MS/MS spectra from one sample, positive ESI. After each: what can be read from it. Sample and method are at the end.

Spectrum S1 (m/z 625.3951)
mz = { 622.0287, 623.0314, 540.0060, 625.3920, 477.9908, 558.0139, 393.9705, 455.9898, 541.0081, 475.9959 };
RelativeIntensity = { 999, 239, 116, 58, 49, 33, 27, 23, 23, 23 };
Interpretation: Tentative composition C32H58NaO10+. Another ion of the same compound would help confirm this. Much of the strong signal is not assigned to this ion. Retention 8.5 min.

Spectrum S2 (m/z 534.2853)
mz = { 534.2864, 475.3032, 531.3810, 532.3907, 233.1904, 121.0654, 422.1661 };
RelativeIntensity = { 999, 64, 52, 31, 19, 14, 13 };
annotation = ["C27H45NNaO6S+ precursor", "C26H44NaO6+ (CHNS lost)", "", "", "", "C8H9O+", "C19H29NNaO6S+ (C8H16 lost)"]
Interpretation: Tentative composition C27H45NNaO6S+. A better scan would help confirm this. Retention 7.4 min.

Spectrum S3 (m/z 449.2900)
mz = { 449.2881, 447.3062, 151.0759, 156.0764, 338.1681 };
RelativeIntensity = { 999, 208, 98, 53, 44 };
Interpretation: Tentative composition C24H42NaO6+. Another ion of the same compound would help confirm this. Retention 7.6 min.

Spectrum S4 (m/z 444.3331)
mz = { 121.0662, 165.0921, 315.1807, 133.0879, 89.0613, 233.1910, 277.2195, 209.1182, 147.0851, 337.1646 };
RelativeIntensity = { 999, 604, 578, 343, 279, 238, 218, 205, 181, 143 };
annotation = ["C8H9O+", "C10H13O2+", "C16H27O6+ (C8H19N lost)", "", "", "C16H25O+", "", "C12H17O3+", "", ""]
Interpretation: Tentatively CC(C)(C)CC(C)(C)c1ccc(OCCOCCOCCOCCOCCO)cc1 (C24H42O6, [M+NH4]+). Likely class: Benzene and substituted derivatives. Retention 6.8 min.
Structure candidates for C24H42O6 [M+NH4]+, most likely first: CC(C)(C)CC(C)(C)c1ccc(OCCOCCOCCOCCOCCO)cc1: 0.67; CCCCCC(C)(C)c1ccc(OCCOCCOCCOCCOCCO)cc1: 0.04; something else: 0.29

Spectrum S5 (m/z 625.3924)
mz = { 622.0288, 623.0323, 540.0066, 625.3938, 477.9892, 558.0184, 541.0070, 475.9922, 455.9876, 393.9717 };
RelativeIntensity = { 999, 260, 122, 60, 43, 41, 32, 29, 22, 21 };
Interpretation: Tentative composition C32H58NaO10+. Another ion of the same compound would help confirm this. Much of the strong signal is not assigned to this ion. Retention 8.4 min.

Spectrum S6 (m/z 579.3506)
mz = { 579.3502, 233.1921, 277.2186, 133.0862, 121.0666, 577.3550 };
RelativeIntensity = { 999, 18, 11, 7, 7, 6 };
annotation = ["C30H52NaO9+ precursor", "C16H25O+", "C18H29O2+", "C6H13O3+", "C8H9O+", ""]
Interpretation: Ion C30H52NaO9+, likely [M+Na]+ of C30H52O9; structure open. Another ion of the same compound would help confirm this. Retention 7.2 min.

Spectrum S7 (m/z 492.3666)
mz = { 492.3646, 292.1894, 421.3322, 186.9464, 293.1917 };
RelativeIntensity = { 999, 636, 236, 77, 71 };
annotation = ["C27H51NNaO5+ precursor", "C15H27NNaO3+", "", "", ""]
Interpretation: Ion C27H51NNaO5+, likely [M+Na]+ of C27H51NO5; structure open. Likely class: Carboxylic acids and derivatives. Retention 8.5 min.

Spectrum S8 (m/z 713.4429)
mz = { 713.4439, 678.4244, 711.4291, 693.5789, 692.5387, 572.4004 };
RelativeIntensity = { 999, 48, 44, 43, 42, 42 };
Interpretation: Tentative composition C36H66NaO12+. Another ion of the same compound would help confirm this. Retention 8.5 min.

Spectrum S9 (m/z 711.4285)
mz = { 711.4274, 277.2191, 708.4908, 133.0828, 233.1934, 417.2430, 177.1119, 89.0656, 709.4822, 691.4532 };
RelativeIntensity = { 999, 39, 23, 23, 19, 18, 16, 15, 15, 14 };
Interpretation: Tentative composition C36H64NaO12+. Another ion of the same compound would help confirm this. Retention 7.2 min.

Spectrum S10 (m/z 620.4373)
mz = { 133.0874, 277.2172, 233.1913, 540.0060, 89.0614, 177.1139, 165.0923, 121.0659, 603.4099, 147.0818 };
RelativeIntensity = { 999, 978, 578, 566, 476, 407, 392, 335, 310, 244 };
annotation = ["C6H13O3+", "C18H29O2+", "C16H25O+", "", "C4H9O2+", "C8H17O4+", "C10H13O2+", "C8H9O+", "C32H59O10+ (NH3 lost)", "C10H11O+"]
Interpretation: [M+NH4]+ of C32H58O10; a weak lead is CCCCCCCCc1ccc(OCCOCCOCCOCCOCCOCCOCCOCCOCCO)cc1 or something close to it. Likely class: Benzene and substituted derivatives. Retention 6.8 min.
Structure candidates for C32H58O10 [M+NH4]+, most likely first: Igepal CA, CC(C)(C)CC(C)(C)c1ccc(OCCOCCOCCOCCOCCOCCOCCOCCOCCO)cc1: 0.30; CCCCCCCCc1ccc(OCCOCCOCCOCCOCCOCCOCCOCCOCCO)cc1: 0.13; CC(C)CCCCCc1ccc(OCCOCCOCCOCCOCCOCCOCCOCCOCCO)cc1: 0.04; something else: 0.53

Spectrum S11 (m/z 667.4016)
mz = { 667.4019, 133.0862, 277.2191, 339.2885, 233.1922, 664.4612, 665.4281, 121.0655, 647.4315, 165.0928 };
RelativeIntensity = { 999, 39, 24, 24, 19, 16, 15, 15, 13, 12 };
annotation = ["C34H60NaO11+ precursor", "C6H13O3+", "C18H29O2+", "C19H40NaO3+", "C16H25O+", "", "", "C8H9O+", "", "C10H13O2+"]
Interpretation: [M+Na]+ of C34H60O11; a weak lead is CCCCCCCCc1ccc(OCCOCCOCCOCCOCCOCCOCCOCCOCCOC(C)=O)cc1 or something close to it. Another ion of the same compound would help confirm this. Retention 7.2 min.

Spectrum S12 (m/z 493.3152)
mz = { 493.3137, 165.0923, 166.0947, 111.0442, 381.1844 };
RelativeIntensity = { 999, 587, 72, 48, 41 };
annotation = ["C26H46NaO7+ precursor", "C10H13O2+", "", "C6H7O2+", ""]
Interpretation: Tentative composition C26H46NaO7+. Another ion of the same compound would help confirm this. Retention 8.0 min.

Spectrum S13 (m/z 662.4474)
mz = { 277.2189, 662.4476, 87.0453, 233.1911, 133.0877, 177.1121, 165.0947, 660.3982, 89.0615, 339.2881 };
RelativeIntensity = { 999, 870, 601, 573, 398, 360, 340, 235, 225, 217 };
annotation = ["C18H29O2+", "C34H64NO11+ precursor", "C4H7O2+", "C16H25O+", "C6H13O3+", "C8H17O4+", "", "", "C4H9O2+", ""]
Interpretation: Ion formula C34H64NO11+; adduct and structure open. A better scan would help confirm this. Retention 7.2 min.

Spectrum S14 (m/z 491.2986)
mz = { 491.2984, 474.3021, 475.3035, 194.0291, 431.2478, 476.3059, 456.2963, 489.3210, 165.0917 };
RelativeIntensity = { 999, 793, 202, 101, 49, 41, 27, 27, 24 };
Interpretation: Ion C26H44NaO7+, likely [M+Na]+ of C26H44O7; structure open. A better scan would help confirm this. Retention 7.3 min.

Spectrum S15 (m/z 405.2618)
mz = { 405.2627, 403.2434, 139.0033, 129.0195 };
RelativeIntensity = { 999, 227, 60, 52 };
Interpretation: Ion formula C22H38NaO5+; adduct and structure open. Another ion of the same compound would help confirm this. Retention 7.4 min.

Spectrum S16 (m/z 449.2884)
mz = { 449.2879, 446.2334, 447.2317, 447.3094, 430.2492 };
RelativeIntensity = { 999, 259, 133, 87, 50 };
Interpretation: Ion formula C24H42NaO6+; adduct and structure open. Another ion of the same compound would help confirm this. Retention 7.5 min.

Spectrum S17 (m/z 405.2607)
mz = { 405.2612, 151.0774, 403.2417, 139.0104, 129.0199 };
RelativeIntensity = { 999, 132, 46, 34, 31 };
annotation = ["C22H38NaO5+ precursor", "C9H11O2+", "", "", "C5H5O4+"]
Interpretation: Tentative composition C22H38NaO5+. A better scan would help confirm this. Retention 7.4 min.
Structure candidates for C22H38O5 [M+Na]+, most likely first: misoprostol, CCCCC(C)(O)CC=CC1C(O)CC(=O)C1CCCCCCC(=O)OC: 0.17; 4-(12-hydroxyoctadec-9-enoxy)-4-oxobut-2-enoic acid, CCCCCCC(O)CC=CCCCCCCCCOC(=O)C=CC(=O)O: 0.03; something else: 0.80

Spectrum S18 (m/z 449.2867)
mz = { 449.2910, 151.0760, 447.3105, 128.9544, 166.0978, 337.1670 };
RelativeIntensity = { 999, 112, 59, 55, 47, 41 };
annotation = ["C24H42NaO6+ precursor", "C9H11O2+", "", "", "", "C16H26NaO6+ (C8H16 lost)"]
Interpretation: Tentative composition C24H42NaO6+. Another ion of the same compound would help confirm this. Retention 7.6 min.

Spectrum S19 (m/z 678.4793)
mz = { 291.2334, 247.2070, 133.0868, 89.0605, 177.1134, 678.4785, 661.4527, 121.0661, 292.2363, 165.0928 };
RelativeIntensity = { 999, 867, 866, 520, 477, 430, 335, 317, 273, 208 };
annotation = ["C19H31O2+", "C17H27O+", "C6H13O3+", "C4H9O2+", "C8H17O4+", "C35H68NO11+ precursor", "C35H65O11+ (NH3 lost)", "C8H9O+", "", "C10H13O2+"]
Interpretation: Tentative composition C35H68NO11+. Retention 7.0 min.

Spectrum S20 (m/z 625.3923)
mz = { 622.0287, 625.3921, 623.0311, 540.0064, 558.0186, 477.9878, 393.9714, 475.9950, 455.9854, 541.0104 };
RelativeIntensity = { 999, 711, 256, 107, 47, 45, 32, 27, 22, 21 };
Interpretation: Ion formula C32H58NaO10+; adduct and structure open. Another ion of the same compound would help confirm this. Much of the strong signal is not assigned to this ion. Retention 6.9 min.

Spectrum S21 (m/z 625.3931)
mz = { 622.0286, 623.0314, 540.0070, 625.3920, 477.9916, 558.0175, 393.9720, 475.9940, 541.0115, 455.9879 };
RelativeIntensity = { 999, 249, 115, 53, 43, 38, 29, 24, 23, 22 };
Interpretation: Tentative composition C32H58NaO10+. Another ion of the same compound would help confirm this. Much of the strong signal is not assigned to this ion. Retention 8.4 min.

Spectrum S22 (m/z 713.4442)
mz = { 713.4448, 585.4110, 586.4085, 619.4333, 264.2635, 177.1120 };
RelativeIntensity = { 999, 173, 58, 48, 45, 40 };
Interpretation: Tentative composition C36H66NaO12+. Another ion of the same compound would help confirm this. Retention 8.7 min.

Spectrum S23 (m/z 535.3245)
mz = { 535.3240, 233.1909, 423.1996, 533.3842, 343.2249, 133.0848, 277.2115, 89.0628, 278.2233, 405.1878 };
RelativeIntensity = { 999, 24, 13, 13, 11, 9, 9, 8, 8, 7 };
annotation = ["C28H48NaO8+ precursor", "", "C20H32NaO8+ (C8H16 lost)", "", "C20H32NaO3+ (C8H16O5 lost)", "", "", "", "", "C20H30NaO7+ (C8H18O lost)"]
Interpretation: Tentative composition C28H48NaO8+. A better scan would help confirm this. Retention 7.2 min.

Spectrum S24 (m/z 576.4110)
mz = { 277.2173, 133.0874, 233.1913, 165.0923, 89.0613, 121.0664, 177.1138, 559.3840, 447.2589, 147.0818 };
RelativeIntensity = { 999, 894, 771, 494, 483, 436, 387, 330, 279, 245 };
annotation = ["C18H29O2+", "C6H13O3+", "C16H25O+", "C10H13O2+", "C4H9O2+", "C8H9O+", "C8H17O4+", "C30H55O9+ (NH3 lost)", "C22H39O9+ (C8H19N lost)", "C10H11O+"]
Interpretation: Tentatively Anapoe-X-114, CC(C)(C)CC(C)(C)c1ccc(OCCOCCOCCOCCOCCOCCOCCOCCO)cc1 (C30H54O9, [M+NH4]+). Likely class: Benzene and substituted derivatives. Retention 6.7 min.
Structure candidates for C30H54O9 [M+NH4]+, most likely first: Anapoe-X-114, CC(C)(C)CC(C)(C)c1ccc(OCCOCCOCCOCCOCCOCCOCCOCCO)cc1: 0.59; something else: 0.41

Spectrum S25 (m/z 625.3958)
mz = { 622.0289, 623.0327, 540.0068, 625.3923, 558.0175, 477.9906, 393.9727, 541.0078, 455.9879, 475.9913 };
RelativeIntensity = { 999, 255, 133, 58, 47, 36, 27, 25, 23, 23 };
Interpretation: Ion formula C32H58NaO10+; adduct and structure open. Another ion of the same compound would help confirm this. Much of the strong signal is not assigned to this ion. Retention 8.3 min.

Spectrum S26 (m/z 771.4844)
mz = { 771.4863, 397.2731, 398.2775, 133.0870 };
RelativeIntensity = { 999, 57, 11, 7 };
annotation = ["C39H72NaO13+ precursor", "", "", "C6H13O3+"]
Interpretation: Ion C39H72NaO13+, likely [M+Na]+ of C39H72O13; structure open. Another ion of the same compound would help confirm this. Retention 7.0 min.

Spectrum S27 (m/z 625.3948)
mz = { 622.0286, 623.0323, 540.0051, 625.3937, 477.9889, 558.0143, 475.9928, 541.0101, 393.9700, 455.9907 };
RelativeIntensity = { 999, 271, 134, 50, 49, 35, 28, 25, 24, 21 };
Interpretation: Tentative composition C32H58NaO10+. Another ion of the same compound would help confirm this. Much of the strong signal is not assigned to this ion. Retention 8.2 min.

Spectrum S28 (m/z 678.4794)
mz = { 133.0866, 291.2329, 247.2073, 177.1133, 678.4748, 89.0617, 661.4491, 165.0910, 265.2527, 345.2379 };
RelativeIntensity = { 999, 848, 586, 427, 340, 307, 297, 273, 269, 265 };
annotation = ["C6H13O3+", "C19H31O2+", "C17H27O+", "C8H17O4+", "", "C4H9O2+", "", "C10H13O2+", "C18H33O+", ""]
Interpretation: [M+NH4]+ of C35H64O11; a weak lead is CCCCCCCCCc1ccc(OCCOCCOCCOCCOCCOCCOCCOCCOCCOCCO)cc1 or something close to it. Retention 7.0 min.
Structure candidates for C35H64O11 [M+NH4]+, most likely first: CCCCCCCCCc1ccc(OCCOCCOCCOCCOCCOCCOCCOCCOCCOCCO)cc1: 0.27; CCCCCCC(C)(C)c1ccc(OCCOCCOCCOCCOCCOCCOCCOCCOCCOCCO)cc1: 0.16; CC(C)CC(C)CC(C)c1ccc(OCCOCCOCCOCCOCCOCCOCCOCCOCCOCCO)cc1: 0.04; something else: 0.53

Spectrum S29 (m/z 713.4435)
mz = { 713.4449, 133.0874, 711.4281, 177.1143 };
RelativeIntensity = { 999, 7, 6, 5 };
annotation = ["C36H66NaO12+ precursor", "C6H13O3+", "", "C8H17O4+"]
Interpretation: Ion C36H66NaO12+, likely [M+Na]+ of C36H66O12; structure open. Another ion of the same compound would help confirm this. Retention 6.8 min.

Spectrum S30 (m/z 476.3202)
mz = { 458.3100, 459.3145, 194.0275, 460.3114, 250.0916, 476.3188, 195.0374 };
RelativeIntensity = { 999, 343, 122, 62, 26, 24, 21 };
annotation = ["C28H44NO2S+ (H2O lost)", "", "C9H8NO2S+", "", "", "C28H46NO3S+ precursor", ""]
Interpretation: Tentative composition C28H46NO3S+. Retention 8.7 min.

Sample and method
Source: Homo sapiens
Mass spectrometer: maXis
Preparation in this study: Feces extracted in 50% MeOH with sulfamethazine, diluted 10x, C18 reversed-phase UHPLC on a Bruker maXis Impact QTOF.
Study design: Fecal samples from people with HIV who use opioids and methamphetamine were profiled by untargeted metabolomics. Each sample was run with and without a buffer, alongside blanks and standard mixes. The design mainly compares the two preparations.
Sample: clinical group: HIV infection with opioid and methamphetamine addiction; treatment: with buffer; extract: 50% methanol; material: feces; method: C18 RP-UHPLC, Bruker maXis Impact
Title: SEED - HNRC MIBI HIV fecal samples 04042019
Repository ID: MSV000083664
